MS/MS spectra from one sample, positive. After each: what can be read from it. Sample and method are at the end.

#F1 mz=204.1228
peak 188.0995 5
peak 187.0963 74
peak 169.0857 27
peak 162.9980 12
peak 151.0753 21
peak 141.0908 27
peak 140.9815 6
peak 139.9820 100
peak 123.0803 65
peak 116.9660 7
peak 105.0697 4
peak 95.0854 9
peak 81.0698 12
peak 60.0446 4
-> C9H18NO4+; most likely C9H14O4 as [M+NH4]+. No structure assigned. Elutes at 149 s.
Annotated peaks: m/z 81.0698 C6H9+; m/z 95.0854 C7H11+; m/z 123.0803 C8H11O+ (CH7NO3 lost); m/z 141.0908 C8H13O2+ (CH5NO2 lost); m/z 151.0753 C9H11O2+ (2 H2O + NH3 lost); m/z 169.0857 C9H13O3+ (H2O + NH3 lost); m/z 187.0963 C9H15O4+ (NH3 lost)

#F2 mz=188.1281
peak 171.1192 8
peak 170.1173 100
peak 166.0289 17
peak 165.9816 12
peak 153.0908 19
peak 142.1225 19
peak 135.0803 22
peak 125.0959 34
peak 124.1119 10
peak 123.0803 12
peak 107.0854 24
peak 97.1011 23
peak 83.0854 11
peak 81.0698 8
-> [M+H]+ of C9H17NO3; best candidate, uncertain: 9-amino-9-oxononanoic acid, NC(=O)CCCCCCCC(=O)O. Elutes at 158 s.
Possible structures for C9H17NO3 [M+H]+ (probability): 50% 9-amino-9-oxononanoic acid, NC(=O)CCCCCCCC(=O)O; 7% 8-amino-7-oxononanoic acid, CC(N)C(=O)CCCCCC(=O)O; 5% 8-amino-2-methyl-8-oxooctanoic acid, CC(CCCCCC(N)=O)C(=O)O; 38% something else
Annotated peaks: m/z 81.0698 C6H9+; m/z 83.0854 C6H11+; m/z 97.1011 C7H13+ (C2H5NO3 lost); m/z 107.0854 C8H11+ (CH7NO3 lost); m/z 123.0803 C8H11O+ (CH7NO2 lost); m/z 124.1119 C8H14N+ (CH2O2 + H2O lost); m/z 125.0959 C8H13O+ (CH5NO2 lost); m/z 135.0803 C9H11O+ (2 H2O + NH3 lost); m/z 142.1225 C8H16NO+ (CH2O2 lost); m/z 153.0908 C9H13O2+ (H2O + NH3 lost); m/z 170.1173 C9H16NO2+ (H2O lost)

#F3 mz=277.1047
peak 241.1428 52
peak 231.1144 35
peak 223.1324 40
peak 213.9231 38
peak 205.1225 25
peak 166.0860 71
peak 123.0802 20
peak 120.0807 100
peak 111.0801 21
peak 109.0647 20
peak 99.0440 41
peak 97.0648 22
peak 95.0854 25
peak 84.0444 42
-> By mass alone: 123.0802 C8H11O+, 120.0807 C8H10N+, 111.0801 C7H11O+, 109.0647 C7H9O+, 99.0440 C5H7O2+, 97.0648 C6H9O+, 95.0854 C7H11+, 84.0444 C4H6NO+. Possible markers: 120.0807 (phenylalanine immonium), 84.0444 (glutamate or glutamine fragment). Formula: undetermined. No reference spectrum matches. Elutes at 161 s.

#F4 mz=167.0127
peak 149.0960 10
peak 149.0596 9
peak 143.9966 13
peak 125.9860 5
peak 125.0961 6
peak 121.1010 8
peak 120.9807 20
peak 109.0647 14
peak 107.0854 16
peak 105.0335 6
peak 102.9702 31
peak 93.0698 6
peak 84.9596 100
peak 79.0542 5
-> Likely inorganic or metal-containing ion. Elutes at 152 s.

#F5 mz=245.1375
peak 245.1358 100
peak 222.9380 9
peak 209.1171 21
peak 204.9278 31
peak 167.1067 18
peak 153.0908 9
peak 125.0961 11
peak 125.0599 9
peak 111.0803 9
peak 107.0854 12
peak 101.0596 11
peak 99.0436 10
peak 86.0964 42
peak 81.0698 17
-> Mass differences fit 2 H2O to 209.1171. By mass alone: 167.1067 C10H15O2+, 125.0961 C8H13O+, 125.0599 C7H9O2+, 111.0803 C7H11O+, 107.0854 C8H11+, 101.0596 C5H9O2+, 99.0436 C5H7O2+, 86.0964 C5H12N+, 81.0698 C6H9+. Possible markers: 86.0964 (leucine or isoleucine immonium). Formula: undetermined. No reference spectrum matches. Elutes at 150 s.

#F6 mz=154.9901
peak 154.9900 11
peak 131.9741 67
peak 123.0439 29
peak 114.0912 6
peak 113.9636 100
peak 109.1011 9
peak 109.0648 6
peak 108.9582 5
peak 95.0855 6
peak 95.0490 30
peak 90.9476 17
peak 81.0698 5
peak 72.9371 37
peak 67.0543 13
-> Probably not a sample metabolite as such: iron adduct ion, FeC4H7N2O+. Elutes at 162 s.

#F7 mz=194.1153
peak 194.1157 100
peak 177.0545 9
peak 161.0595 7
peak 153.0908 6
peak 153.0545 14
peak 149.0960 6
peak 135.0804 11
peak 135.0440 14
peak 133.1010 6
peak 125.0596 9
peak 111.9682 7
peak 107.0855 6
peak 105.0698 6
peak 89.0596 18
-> Ion formula probably C9H17NNaO2+. Another ion of the same compound would help confirm this. Elutes at 164 s.

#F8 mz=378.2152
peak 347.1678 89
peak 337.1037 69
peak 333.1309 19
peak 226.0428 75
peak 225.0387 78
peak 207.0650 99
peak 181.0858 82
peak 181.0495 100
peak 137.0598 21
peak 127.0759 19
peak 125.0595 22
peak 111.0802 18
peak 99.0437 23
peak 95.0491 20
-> [M+K]+ of C18H33N3O3; best candidate, uncertain: O=C1CCCCCNC(=O)CCCCCNC(=O)CCCCCN1. Another ion of the same compound would help confirm this. Elutes at 157 s.
Annotated peaks: m/z 95.0491 C6H7O+; m/z 99.0437 C5H7O2+; m/z 111.0802 C7H11O+; m/z 125.0595 C7H9O2+; m/z 127.0759 C7H11O2+; m/z 137.0598 C8H9O2+; m/z 181.0858 C10H13O3+

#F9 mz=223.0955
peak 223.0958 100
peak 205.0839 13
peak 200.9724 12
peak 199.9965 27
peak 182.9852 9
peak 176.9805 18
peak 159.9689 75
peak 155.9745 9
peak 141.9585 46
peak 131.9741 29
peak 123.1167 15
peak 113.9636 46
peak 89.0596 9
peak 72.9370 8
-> Ion formula probably C12H15O4+. The call may need more than this one scan. Much of the strong signal is not assigned to this ion. Elutes at 147 s.

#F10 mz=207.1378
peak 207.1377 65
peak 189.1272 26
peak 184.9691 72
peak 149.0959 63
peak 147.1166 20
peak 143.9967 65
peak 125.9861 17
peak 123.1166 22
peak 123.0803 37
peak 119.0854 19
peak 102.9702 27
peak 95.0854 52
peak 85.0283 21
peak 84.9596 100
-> Ion formula C13H19O2+; adduct and structure open. Elutes at 145 s.
Annotated peaks: m/z 85.0283 C4H5O2+; m/z 95.0854 C7H11+; m/z 119.0854 C9H11+ (C4H8O2 lost); m/z 123.0803 C8H11O+ (C5H8O lost); m/z 123.1166 C9H15+ (C4H4O2 lost); m/z 147.1166 C11H15+ (C2H4O2 lost); m/z 149.0959 C10H13O+ (C3H6O lost); m/z 189.1272 C13H17O+ (H2O lost); m/z 207.1377 C13H19O2+ precursor

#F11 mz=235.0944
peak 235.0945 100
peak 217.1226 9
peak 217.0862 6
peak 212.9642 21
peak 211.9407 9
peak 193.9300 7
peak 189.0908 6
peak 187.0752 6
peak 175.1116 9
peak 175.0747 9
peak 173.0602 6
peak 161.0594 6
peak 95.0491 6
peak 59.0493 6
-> Ion formula C11H16NaO4+; adduct and structure open. Another ion of the same compound would help confirm this. Elutes at 158 s.
Annotated peaks: m/z 59.0493 C3H7O+; m/z 95.0491 C6H7O+; m/z 161.0594 C10H9O2+ (CH7NaO2 lost); m/z 175.0747 C11H11O2+ (H5NaO2 lost); m/z 235.0945 C11H16NaO4+ precursor

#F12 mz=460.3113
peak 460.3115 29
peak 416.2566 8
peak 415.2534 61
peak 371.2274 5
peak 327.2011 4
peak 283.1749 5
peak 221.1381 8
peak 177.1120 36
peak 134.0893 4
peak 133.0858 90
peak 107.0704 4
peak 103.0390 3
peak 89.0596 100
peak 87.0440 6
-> [M+NH4]+ of C20H42O10; best candidate, uncertain: PEG-10EO, CCOCCOCCOCCOCCOCCOCCOCCOCCOCCO. Likely class: Organooxygen compounds. Elutes at 168 s.
Possible structures for C20H42O10 [M+NH4]+ (probability): 55% PEG-10EO, CCOCCOCCOCCOCCOCCOCCOCCOCCOCCO; 45% something else
Annotated peaks: m/z 87.0440 C4H7O2+; m/z 89.0596 C4H9O2+; m/z 133.0858 C6H13O3+; m/z 177.1120 C8H17O4+; m/z 221.1381 C10H21O5+; m/z 283.1749 C12H27O7+; m/z 327.2011 C14H31O8+; m/z 371.2274 C16H35O9+ (C4H11NO lost); m/z 415.2534 C18H39O10+ (C2H7N lost); m/z 460.3115 C20H46NO10+ precursor

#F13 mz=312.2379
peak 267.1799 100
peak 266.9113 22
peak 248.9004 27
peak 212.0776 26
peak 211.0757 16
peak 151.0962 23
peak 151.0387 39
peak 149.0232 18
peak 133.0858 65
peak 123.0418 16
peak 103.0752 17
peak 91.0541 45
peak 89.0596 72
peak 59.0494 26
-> Ion formula probably C14H34NO6+. Elutes at 152 s.
Annotated peaks: m/z 59.0494 C3H7O+; m/z 89.0596 C4H9O2+; m/z 91.0541 C7H7+; m/z 103.0752 C5H11O2+; m/z 133.0858 C6H13O3+; m/z 151.0962 C6H15O4+; m/z 267.1799 C12H27O6+ (C2H7N lost)

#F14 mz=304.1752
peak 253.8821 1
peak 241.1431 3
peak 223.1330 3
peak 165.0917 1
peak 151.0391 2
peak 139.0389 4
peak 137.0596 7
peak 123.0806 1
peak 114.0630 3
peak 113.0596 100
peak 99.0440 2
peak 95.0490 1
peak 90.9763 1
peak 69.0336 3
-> [M+NH4]+ of C14H22O6; best candidate, uncertain: C=C(C)C(=O)OCCOCCOCCOC(=O)C(=C)C. Elutes at 155 s.
Possible structures for C14H22O6 [M+NH4]+ (probability): 67% C=C(C)C(=O)OCCOCCOCCOC(=O)C(=C)C; 3% 9,10-dihydro-(6R,11R,12R,14R)-colletodiol, CC1CC(O)C(O)CCC(=O)OC(C)CC=CC(=O)O1; 3% 8-[2-(2-methylprop-2-enoyloxy)ethoxy]-8-oxooctanoic acid, C=C(C)C(=O)OCCOC(=O)CCCCCCC(=O)O; 27% something else
Annotated peaks: m/z 113.0596 C6H9O2+; m/z 137.0596 C8H9O2+

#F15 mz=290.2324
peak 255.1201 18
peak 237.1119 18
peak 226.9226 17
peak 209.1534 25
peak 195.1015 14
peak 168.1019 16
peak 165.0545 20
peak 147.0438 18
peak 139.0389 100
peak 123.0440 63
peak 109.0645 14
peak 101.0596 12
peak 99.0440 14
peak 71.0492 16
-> By mass alone: 101.0596 C5H9O2+, 71.0492 C4H7O+. Formula: undetermined. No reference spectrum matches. Elutes at 160 s.

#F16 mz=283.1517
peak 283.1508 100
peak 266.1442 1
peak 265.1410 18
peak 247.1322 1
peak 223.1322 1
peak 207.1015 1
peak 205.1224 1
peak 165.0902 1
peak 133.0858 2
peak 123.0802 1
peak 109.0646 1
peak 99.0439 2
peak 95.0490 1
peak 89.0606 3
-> C13H24NaO5+; most likely C13H24O5 as [M+Na]+. No structure assigned. Elutes at 155 s.
Annotated peaks: m/z 89.0606 C4H9O2+; m/z 95.0490 C6H7O+; m/z 99.0439 C5H7O2+; m/z 133.0858 C6H13O3+; m/z 205.1224 C13H17O2+ (H7NaO3 lost); m/z 265.1410 C13H22NaO4+ (H2O lost); m/z 283.1508 C13H24NaO5+ precursor

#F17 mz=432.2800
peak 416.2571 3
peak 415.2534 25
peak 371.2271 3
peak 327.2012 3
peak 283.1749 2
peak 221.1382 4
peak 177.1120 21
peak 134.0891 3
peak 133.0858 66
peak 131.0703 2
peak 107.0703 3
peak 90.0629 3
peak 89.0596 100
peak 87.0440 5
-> Likely Nonaethylene glycol, OCCOCCOCCOCCOCCOCCOCCOCCOCCO (C18H38O10, [M+NH4]+). Likely class: Organooxygen compounds. Elutes at 168 s.
Possible structures for C18H38O10 [M+NH4]+ (probability): 88% Nonaethylene glycol, OCCOCCOCCOCCOCCOCCOCCOCCOCCO; 12% something else
Annotated peaks: m/z 87.0440 C4H7O2+; m/z 89.0596 C4H9O2+ (*CCOCCO); m/z 133.0858 C6H13O3+ (*CCOCCOCCO); m/z 177.1120 C8H17O4+ (*CCOCCOCCOCCO); m/z 415.2534 C18H39O10+ (NH3 lost)

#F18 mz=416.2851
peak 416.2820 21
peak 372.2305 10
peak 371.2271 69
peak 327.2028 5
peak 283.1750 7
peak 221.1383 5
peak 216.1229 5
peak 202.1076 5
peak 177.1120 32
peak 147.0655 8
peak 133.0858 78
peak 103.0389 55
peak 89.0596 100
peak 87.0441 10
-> C18H42NO9+; most likely C18H38O9 as [M+NH4]+. No structure assigned. Elutes at 165 s.
Annotated peaks: m/z 87.0441 C4H7O2+; m/z 89.0596 C4H9O2+; m/z 103.0389 C4H7O3+; m/z 133.0858 C6H13O3+; m/z 147.0655 C6H11O4+; m/z 177.1120 C8H17O4+; m/z 202.1076 C9H16NO4+; m/z 216.1229 C10H18NO4+; m/z 221.1383 C10H21O5+; m/z 283.1750 C12H27O7+; m/z 371.2271 C16H35O9+ (C2H7N lost); m/z 416.2820 C18H42NO9+ precursor

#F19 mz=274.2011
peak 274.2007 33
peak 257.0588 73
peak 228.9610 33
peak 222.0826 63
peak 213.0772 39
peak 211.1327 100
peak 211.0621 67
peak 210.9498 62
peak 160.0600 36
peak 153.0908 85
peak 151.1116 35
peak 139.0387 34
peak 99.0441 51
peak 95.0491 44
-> Ion formula probably C14H28NO4+. Much of the strong signal is not assigned to this ion. Elutes at 149 s.

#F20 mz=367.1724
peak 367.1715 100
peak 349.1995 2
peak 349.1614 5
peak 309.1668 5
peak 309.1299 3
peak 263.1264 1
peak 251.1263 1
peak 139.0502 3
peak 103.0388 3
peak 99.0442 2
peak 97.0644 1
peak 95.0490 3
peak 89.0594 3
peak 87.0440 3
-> C17H28NaO7+; most likely C17H28O7 as [M+Na]+. No structure assigned. Elutes at 157 s.
Possible structures for C17H28O7 [M+Na]+ (probability): 11% Monic acid A, CC(=CC(=O)O)CC1OCC(CC2OC2C(C)C(C)O)C(O)C1O; 89% something else
Annotated peaks: m/z 87.0440 C4H7O2+; m/z 89.0594 C4H9O2+; m/z 95.0490 C6H7O+; m/z 97.0644 C6H9O+; m/z 99.0442 C5H7O2+; m/z 103.0388 C4H7O3+; m/z 309.1299 C14H22NaO6+ (C3H6O lost); m/z 309.1668 C15H26NaO5+ (C2H2O2 lost); m/z 349.1614 C17H26NaO6+ (H2O lost); m/z 367.1715 C17H28NaO7+ precursor

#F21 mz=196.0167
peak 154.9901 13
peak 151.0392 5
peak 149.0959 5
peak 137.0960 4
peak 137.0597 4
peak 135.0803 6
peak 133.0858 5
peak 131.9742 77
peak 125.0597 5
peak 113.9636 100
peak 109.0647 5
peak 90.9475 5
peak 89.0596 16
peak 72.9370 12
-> Probably not a sample metabolite as such: iron adduct ion, FeC6H10N3O+. Elutes at 161 s.

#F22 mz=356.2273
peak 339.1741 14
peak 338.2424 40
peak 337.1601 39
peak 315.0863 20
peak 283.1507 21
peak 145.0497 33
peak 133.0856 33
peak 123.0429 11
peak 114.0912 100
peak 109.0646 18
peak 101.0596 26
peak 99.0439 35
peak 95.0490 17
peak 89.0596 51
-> Ion formula probably C15H34NO8+. A better scan would help confirm this. Elutes at 160 s.
Annotated peaks: m/z 89.0596 C4H9O2+; m/z 95.0490 C6H7O+; m/z 99.0439 C5H7O2+; m/z 101.0596 C5H9O2+; m/z 109.0646 C7H9O+; m/z 133.0856 C6H13O3+; m/z 145.0497 C6H9O4+

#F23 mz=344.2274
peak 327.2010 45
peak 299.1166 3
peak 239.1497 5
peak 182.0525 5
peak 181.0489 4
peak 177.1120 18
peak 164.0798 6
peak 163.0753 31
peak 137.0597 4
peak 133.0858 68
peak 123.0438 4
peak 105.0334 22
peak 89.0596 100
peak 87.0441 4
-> Likely heptaethylene glycol, OCCOCCOCCOCCOCCOCCOCCO (C14H30O8, [M+NH4]+). Elutes at 152 s.
Possible structures for C14H30O8 [M+NH4]+ (probability): 86% heptaethylene glycol, OCCOCCOCCOCCOCCOCCOCCO; 14% something else
Annotated peaks: m/z 89.0596 C4H9O2+ (*CCOCCO); m/z 105.0334 C7H5O+; m/z 133.0858 C6H13O3+ (*CCOCCOCCO); m/z 163.0753 C10H11O2+; m/z 177.1120 C8H17O4+ (*CCOCCOCCOCCO); m/z 239.1497 C10H23O6+ (*OCCOCCOCCOCCOCCO); m/z 327.2010 C14H31O8+ (NH3 lost)

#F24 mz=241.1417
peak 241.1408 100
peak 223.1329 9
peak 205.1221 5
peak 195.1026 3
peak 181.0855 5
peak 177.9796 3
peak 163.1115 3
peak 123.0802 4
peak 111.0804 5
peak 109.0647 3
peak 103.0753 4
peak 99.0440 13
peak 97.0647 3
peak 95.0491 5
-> By mass alone: 163.1115 C11H15O+, 123.0802 C8H11O+, 111.0804 C7H11O+, 109.0647 C7H9O+, 103.0753 C5H11O2+, 99.0440 C5H7O2+, 97.0647 C6H9O+, 95.0491 C6H7O+. Formula: undetermined. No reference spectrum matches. Elutes at 151 s.

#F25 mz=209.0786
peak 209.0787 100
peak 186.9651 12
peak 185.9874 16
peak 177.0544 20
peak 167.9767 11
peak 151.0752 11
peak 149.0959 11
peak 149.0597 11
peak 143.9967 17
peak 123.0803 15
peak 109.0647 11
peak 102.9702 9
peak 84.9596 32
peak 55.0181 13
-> Ion formula C9H14NaO4+; adduct and structure open. Another ion of the same compound would help confirm this. Elutes at 149 s.

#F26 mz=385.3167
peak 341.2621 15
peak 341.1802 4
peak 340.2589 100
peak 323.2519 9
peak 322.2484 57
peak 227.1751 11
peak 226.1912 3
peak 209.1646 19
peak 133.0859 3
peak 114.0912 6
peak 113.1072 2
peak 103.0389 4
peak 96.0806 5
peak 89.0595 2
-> Mass differences fit C2H7N to 340.2589. Candidate ion formulas, none certain: C20H41N4O3+ (79% of fragment height). If right, neutral C20H40N4O3, [M+H]+. Under C20H41N4O3+: main product ions: 340.2589 C18H34N3O3+, 322.2484 C18H32N3O2+, 227.1751 C12H23N2O2+, 209.1646 C12H21N2O+, 114.0912 C6H12NO+, 96.0806 C6H10N+. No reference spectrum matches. Elutes at 148 s.

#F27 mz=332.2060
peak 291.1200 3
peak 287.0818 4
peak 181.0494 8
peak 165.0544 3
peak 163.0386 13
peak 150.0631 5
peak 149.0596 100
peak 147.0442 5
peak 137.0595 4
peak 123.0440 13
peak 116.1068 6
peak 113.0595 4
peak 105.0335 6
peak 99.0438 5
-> Ion formula probably C16H30NO6+. A better scan would help confirm this. Elutes at 154 s.
Annotated peaks: m/z 99.0438 C5H7O2+; m/z 105.0335 C7H5O+; m/z 116.1068 C6H14NO+; m/z 123.0440 C7H7O2+; m/z 137.0595 C8H9O2+; m/z 147.0442 C9H7O2+; m/z 149.0596 C9H9O2+; m/z 163.0386 C9H7O3+; m/z 181.0494 C9H9O4+

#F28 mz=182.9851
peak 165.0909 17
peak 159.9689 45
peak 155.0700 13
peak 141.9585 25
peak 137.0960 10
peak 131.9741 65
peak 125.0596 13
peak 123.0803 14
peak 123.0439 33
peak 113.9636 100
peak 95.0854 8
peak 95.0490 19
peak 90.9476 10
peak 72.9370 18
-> Probably not a sample metabolite as such: iron adduct ion, FeC5H7N2O2+. Elutes at 149 s.

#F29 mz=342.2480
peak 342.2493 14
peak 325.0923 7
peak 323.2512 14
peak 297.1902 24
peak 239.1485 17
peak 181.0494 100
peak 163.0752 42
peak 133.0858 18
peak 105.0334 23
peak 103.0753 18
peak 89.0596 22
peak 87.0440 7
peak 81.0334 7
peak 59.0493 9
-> C15H36NO7+; most likely C15H32O7 as [M+NH4]+. No structure assigned. Elutes at 161 s.
Annotated peaks: m/z 59.0493 C3H7O+; m/z 81.0334 C5H5O+; m/z 87.0440 C4H7O2+; m/z 89.0596 C4H9O2+; m/z 103.0753 C5H11O2+; m/z 105.0334 C7H5O+; m/z 133.0858 C6H13O3+; m/z 163.0752 C10H11O2+; m/z 239.1485 C10H23O6+; m/z 297.1902 C13H29O7+ (C2H7N lost); m/z 342.2493 C15H36NO7+ precursor

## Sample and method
Source given for the study: built environment
Acquired on: Q Exactive
This injection: surface location: lounge1; method: C18 positive ESI Q Exactive Plus; setting: office building; extract: 50% ethanol; material: wood surface swab
Title: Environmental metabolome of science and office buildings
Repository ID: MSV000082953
